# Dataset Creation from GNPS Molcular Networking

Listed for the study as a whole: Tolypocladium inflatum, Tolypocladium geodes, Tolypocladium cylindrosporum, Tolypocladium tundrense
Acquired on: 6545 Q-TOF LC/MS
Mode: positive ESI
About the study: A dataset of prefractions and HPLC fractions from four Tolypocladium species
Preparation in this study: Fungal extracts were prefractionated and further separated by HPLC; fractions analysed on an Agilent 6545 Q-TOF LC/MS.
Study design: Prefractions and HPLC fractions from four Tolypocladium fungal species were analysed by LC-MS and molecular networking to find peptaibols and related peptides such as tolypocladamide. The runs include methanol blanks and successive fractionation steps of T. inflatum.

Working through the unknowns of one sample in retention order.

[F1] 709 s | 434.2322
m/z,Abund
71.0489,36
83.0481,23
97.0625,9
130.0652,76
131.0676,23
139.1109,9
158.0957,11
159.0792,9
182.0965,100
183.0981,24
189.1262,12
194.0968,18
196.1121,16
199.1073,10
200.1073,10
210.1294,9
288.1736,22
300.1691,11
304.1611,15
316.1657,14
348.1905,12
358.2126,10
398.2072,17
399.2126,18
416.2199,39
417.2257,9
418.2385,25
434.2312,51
Ion formula probably C27H32NO4+. Likely class: Naphthopyrans.
Peak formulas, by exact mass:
- m/z 434.2312 C27H32NO4+ precursor
- m/z 416.2199 C27H30NO3+
- m/z 316.1657 C19H24O4+•
- m/z 288.1736 C21H22N+
- m/z 200.1073 C13H14NO+
- m/z 196.1121 C14H14N+
- m/z 194.0968 C14H12N+
- m/z 189.1262 C13H17O+
- m/z 182.0965 C13H12N+
- m/z 158.0957 C11H12N+
- m/z 139.1109 C9H15O+
- m/z 130.0652 C9H8N+
- m/z 83.0481 C5H7O+
- m/z 71.0489 C4H7O+

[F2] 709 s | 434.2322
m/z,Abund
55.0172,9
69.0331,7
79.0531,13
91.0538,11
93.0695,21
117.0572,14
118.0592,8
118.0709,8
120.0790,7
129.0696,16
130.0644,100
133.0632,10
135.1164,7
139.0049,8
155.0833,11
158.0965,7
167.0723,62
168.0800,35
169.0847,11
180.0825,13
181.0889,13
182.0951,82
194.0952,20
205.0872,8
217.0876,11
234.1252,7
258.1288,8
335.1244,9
Ion formula probably C27H32NO4+.
Peak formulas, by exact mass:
- m/z 258.1288 C19H16N+
- m/z 217.0876 C16H11N+•
- m/z 194.0952 C14H12N+
- m/z 182.0951 C13H12N+
- m/z 181.0889 C13H11N+•
- m/z 168.0800 C12H10N+
- m/z 167.0723 C12H9N+•
- m/z 158.0965 C11H12N+
- m/z 135.1164 C10H15+
- m/z 130.0644 C9H8N+
- m/z 129.0696 C10H9+
- m/z 117.0572 C8H7N+•
- m/z 93.0695 C7H9+
- m/z 91.0538 C7H7+
- m/z 79.0531 C6H7+
- m/z 69.0331 C4H5O+
- m/z 55.0172 C3H3O+
Chance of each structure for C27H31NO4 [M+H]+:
- CC1(C)OC23CCC4(C)C(O)(CCC5Cc6c([nH]c7ccccc67)C54C)C2=CC(=O)C1O3 34%
- none of these 66%

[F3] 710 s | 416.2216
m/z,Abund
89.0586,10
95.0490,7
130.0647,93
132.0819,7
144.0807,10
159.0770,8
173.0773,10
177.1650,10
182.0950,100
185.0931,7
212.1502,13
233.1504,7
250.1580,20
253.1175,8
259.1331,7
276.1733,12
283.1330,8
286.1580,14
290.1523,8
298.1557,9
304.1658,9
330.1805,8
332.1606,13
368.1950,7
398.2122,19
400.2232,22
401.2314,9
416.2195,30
Ion formula probably C27H30NO3+. This scan alone may not settle the call.
Peak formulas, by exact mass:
- m/z 416.2195 C27H30NO3+ precursor
- m/z 398.2122 C27H28NO2+
- m/z 290.1523 C20H20NO+
- m/z 286.1580 C21H20N+
- m/z 283.1330 C18H19O3+
- m/z 276.1733 C20H22N+
- m/z 259.1331 C16H19O3+
- m/z 250.1580 C18H20N+
- m/z 182.0950 C13H12N+
- m/z 144.0807 C10H10N+
- m/z 130.0647 C9H8N+
- m/z 95.0490 C6H7O+
Chance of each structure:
- CC1(C)OC23CCC4(C)C(O)(CCC5Cc6c([nH]c7ccccc67)C54C)C2=CC(=O)C1O3 as [M+H-H2O]+ 13%
- Paspalinine-13-ene, CC1(C)OC23CCC4(C)C(=CCC5Cc6c([nH]c7ccccc67)C54C)C2=CC(=O)C1O3 as [M+H]+ 3%
- none of these 84%

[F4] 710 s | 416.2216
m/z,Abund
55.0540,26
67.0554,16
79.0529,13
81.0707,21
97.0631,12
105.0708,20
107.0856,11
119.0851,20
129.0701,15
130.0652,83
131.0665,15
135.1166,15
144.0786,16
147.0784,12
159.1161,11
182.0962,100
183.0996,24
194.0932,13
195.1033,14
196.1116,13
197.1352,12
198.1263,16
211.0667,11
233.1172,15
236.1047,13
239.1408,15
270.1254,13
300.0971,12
Ion formula probably C27H30NO3+.
Peak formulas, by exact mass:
- m/z 270.1254 C17H18O3+•
- m/z 233.1172 C14H17O3+
- m/z 198.1263 C14H16N+
- m/z 196.1116 C14H14N+
- m/z 195.1033 C14H13N+•
- m/z 194.0932 C11H14O3+•
- m/z 182.0962 C13H12N+
- m/z 159.1161 C12H15+
- m/z 135.1166 C10H15+
- m/z 130.0652 C9H8N+
- m/z 129.0701 C10H9+
- m/z 119.0851 C9H11+
- m/z 107.0856 C8H11+
- m/z 81.0707 C6H9+
- m/z 55.0540 C4H7+
Chance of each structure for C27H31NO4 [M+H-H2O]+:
- CC1(C)OC23CCC4(C)C(O)(CCC5Cc6c([nH]c7ccccc67)C54C)C2=CC(=O)C1O3 20%
- none of these 80%

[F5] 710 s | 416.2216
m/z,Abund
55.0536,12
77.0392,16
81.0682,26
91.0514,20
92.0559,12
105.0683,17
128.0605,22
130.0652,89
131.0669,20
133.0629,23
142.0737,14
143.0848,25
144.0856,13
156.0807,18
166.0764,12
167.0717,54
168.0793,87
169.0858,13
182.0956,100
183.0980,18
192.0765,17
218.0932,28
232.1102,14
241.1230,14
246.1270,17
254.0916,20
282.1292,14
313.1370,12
Ion formula probably C27H30NO3+.
Peak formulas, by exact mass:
- m/z 246.1270 C18H16N+
- m/z 241.1230 C16H17O2+
- m/z 232.1102 C14H16O3+•
- m/z 218.0932 C13H14O3+•
- m/z 182.0956 C13H12N+
- m/z 169.0858 C9H13O3+
- m/z 167.0717 C12H9N+•
- m/z 156.0807 C11H10N+
- m/z 143.0848 C11H11+
- m/z 130.0652 C9H8N+
- m/z 77.0392 C6H5+
- m/z 55.0536 C4H7+
Chance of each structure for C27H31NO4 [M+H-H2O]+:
- CC1(C)OC23CCC4(C)C(O)(CCC5Cc6c([nH]c7ccccc67)C54C)C2=CC(=O)C1O3 18%
- none of these 82%

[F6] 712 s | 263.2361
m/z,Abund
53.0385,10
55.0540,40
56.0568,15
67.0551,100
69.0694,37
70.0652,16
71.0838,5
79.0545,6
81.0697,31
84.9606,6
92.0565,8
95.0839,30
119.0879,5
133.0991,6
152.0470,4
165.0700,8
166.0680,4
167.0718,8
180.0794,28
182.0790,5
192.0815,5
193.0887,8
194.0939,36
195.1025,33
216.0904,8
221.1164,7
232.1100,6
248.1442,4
Fragments with one fitting formula: 81.0697 C6H9+, 79.0545 C6H7+, 69.0694 C5H9+, 67.0551 C5H7+, 55.0540 C4H7+, 53.0385 C4H5+.

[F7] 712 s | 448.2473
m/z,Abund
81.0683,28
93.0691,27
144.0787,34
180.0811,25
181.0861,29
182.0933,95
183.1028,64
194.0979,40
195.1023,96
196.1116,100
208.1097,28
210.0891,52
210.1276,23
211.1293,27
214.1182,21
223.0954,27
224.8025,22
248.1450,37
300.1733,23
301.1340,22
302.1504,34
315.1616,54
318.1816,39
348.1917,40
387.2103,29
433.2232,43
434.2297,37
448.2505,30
Fragments with one fitting formula: 93.0691 C7H9+.

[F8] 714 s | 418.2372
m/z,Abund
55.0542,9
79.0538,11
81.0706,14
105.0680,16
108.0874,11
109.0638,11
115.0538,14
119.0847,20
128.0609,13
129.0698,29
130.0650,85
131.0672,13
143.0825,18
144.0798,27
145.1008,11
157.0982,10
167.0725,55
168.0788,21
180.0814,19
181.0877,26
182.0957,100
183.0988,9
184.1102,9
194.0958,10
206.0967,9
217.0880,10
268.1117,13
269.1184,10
Ion formula probably C27H32NO3+.
Peak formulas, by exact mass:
- m/z 269.1184 C17H17O3+
- m/z 217.0880 C16H11N+•
- m/z 206.0967 C15H12N+
- m/z 194.0958 C14H12N+
- m/z 182.0957 C13H12N+
- m/z 181.0877 C13H11N+•
- m/z 180.0814 C13H10N+
- m/z 167.0725 C12H9N+•
- m/z 145.1008 C11H13+
- m/z 144.0798 C10H10N+
- m/z 130.0650 C9H8N+
- m/z 129.0698 C10H9+
- m/z 128.0609 C10H8+•
- m/z 119.0847 C9H11+
- m/z 115.0538 C9H7+
- m/z 109.0638 C7H9O+
- m/z 81.0706 C6H9+
- m/z 79.0538 C6H7+
- m/z 55.0542 C4H7+

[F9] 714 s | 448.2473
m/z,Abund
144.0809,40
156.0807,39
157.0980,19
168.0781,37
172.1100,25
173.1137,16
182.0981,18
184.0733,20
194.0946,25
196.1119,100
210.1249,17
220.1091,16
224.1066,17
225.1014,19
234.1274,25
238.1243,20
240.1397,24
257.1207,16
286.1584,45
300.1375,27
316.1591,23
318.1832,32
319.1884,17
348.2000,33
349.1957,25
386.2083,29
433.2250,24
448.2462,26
Fragments with one fitting formula: 156.0807 C11H10N+, 144.0809 C10H10N+.

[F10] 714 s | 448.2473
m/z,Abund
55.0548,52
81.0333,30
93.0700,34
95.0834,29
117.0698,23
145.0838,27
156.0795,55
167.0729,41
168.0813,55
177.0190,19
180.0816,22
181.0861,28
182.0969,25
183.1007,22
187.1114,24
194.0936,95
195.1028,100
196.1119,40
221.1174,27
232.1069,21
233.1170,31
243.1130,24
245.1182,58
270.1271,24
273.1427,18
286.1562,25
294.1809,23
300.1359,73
Fragments with one fitting formula: 117.0698 C9H9+, 93.0700 C7H9+, 55.0548 C4H7+.

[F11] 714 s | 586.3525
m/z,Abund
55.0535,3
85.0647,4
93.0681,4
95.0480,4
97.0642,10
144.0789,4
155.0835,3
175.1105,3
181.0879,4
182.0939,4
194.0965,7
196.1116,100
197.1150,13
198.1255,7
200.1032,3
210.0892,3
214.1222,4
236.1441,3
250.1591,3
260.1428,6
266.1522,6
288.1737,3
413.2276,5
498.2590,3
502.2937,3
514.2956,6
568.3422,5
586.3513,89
Ion formula probably C37H48NO5+.
Peak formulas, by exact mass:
- m/z 586.3513 C37H48NO5+ precursor
- m/z 568.3422 C37H46NO4+
- m/z 514.2956 C33H40NO4+
- m/z 266.1522 C18H20NO+
- m/z 260.1428 C19H18N+
- m/z 214.1222 C14H16NO+
- m/z 196.1116 C14H14N+
- m/z 194.0965 C14H12N+
- m/z 97.0642 C6H9O+
- m/z 95.0480 C6H7O+
- m/z 85.0647 C5H9O+

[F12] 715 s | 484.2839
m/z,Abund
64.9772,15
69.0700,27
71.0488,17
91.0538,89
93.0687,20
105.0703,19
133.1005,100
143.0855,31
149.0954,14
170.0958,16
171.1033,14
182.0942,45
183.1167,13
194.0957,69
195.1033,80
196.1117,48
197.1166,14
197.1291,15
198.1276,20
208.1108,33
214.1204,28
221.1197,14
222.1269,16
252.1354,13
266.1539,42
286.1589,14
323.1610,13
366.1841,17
Fragments with one fitting formula: 170.0958 C12H12N+, 143.0855 C11H11+, 133.1005 C10H13+, 105.0703 C8H9+, 91.0538 C7H7+, 69.0700 C5H9+. Formula candidates: C32H38NO3+ (89% of fragment height); C25H43NO6P+ (97% of fragment height); C24H42N3O5S+ (97% of fragment height).

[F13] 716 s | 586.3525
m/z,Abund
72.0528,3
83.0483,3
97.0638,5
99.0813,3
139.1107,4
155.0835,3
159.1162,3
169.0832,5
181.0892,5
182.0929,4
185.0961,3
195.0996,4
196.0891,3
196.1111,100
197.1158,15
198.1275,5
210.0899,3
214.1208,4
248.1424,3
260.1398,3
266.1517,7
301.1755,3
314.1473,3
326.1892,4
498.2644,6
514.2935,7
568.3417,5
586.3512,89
Ion formula probably C37H48NO5+.
Peak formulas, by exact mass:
- m/z 586.3512 C37H48NO5+ precursor
- m/z 568.3417 C37H46NO4+
- m/z 514.2935 C33H40NO4+
- m/z 498.2644 C32H36NO4+
- m/z 198.1275 C14H16N+
- m/z 196.1111 C14H14N+
- m/z 97.0638 C6H9O+

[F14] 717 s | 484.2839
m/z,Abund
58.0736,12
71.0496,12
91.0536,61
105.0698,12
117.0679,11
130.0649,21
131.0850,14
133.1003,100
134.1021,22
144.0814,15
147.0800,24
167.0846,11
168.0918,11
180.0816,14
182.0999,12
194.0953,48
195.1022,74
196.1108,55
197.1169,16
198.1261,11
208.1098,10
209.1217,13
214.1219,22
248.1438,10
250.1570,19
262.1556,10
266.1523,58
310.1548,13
Formula candidates: C32H38NO3+ (85% of fragment height); C24H42N3O5S+ (92% of fragment height). Top candidate: [M+H]+ of C32H37NO3. If C32H38NO3+: peaks explained: 266.1523 C18H20NO+, 248.1438 C18H18N+, 214.1219 C14H16NO+, 196.1108 C14H14N+, 195.1022 C11H15O3+, 194.0953 C14H12N+, 180.0816 C13H10N+, 167.0846 C13H11+, 147.0800 C10H11O+, 144.0814 C10H10N+, 133.1003 C10H13+, 131.0850 C10H11+, 130.0649 C9H8N+, 105.0698 C8H9+, 91.0536 C7H7+, 71.0496 C4H7O+.

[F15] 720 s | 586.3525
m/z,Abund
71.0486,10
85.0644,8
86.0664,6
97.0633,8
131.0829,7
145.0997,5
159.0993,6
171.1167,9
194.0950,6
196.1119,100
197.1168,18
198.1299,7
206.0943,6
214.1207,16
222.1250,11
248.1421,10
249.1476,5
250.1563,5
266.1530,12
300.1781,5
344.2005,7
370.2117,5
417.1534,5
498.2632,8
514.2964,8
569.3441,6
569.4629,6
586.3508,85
Ion formula probably C37H48NO5+. Likely class: Naphthopyrans.
Peak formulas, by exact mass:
- m/z 586.3508 C37H48NO5+ precursor
- m/z 514.2964 C33H40NO4+
- m/z 498.2632 C32H36NO4+
- m/z 344.2005 C24H26NO+
- m/z 266.1530 C18H20NO+
- m/z 249.1476 C15H21O3+
- m/z 248.1421 C18H18N+
- m/z 222.1250 C13H18O3+•
- m/z 196.1119 C14H14N+
- m/z 194.0950 C14H12N+
- m/z 171.1167 C13H15+
- m/z 85.0644 C5H9O+
- m/z 71.0486 C4H7O+

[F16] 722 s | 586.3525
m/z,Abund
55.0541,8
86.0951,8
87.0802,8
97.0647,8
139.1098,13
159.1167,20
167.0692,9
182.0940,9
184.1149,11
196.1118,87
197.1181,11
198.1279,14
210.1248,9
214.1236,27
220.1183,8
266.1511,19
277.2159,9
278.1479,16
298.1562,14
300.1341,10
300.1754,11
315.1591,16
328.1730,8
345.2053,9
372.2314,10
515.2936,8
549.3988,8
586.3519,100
Fragments with one fitting formula: 159.1167 C12H15+, 55.0541 C4H7+.

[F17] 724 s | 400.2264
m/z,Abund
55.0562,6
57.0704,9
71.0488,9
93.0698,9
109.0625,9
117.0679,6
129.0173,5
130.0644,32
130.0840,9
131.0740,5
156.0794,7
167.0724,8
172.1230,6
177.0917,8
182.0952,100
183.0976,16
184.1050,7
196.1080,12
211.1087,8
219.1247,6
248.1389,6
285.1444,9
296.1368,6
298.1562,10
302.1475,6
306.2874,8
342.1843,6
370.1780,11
Ion formula probably C27H30NO2+.
Peak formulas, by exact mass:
- m/z 370.1780 C25H24NO2+
- m/z 342.1843 C24H24NO+
- m/z 182.0952 C13H12N+
- m/z 177.0917 C11H13O2+
- m/z 130.0644 C9H8N+
- m/z 93.0698 C7H9+
- m/z 71.0488 C4H7O+
- m/z 57.0704 C4H9+

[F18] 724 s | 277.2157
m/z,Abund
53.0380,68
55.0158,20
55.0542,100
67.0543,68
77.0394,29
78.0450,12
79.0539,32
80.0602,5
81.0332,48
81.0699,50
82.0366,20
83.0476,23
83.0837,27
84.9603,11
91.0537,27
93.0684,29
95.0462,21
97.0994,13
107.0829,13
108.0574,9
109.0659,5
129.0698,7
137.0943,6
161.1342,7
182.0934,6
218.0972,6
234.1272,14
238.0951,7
Ion C18H29O2+, likely [M+H]+ of C18H28O2; structure open.
Peak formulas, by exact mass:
- m/z 129.0698 C10H9+
- m/z 91.0537 C7H7+
- m/z 81.0699 C6H9+
- m/z 81.0332 C5H5O+
- m/z 79.0539 C6H7+
- m/z 77.0394 C6H5+
- m/z 67.0543 C5H7+
- m/z 55.0542 C4H7+
- m/z 53.0380 C4H5+

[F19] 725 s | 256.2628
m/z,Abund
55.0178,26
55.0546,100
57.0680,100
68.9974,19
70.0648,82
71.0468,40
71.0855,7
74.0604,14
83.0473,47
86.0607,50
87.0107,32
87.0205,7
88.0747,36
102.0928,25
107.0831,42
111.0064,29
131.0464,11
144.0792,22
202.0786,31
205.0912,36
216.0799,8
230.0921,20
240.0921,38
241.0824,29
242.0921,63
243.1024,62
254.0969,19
Ion formula probably C16H34NO+. Some main peaks are unassigned, so the spectrum may be mixed.
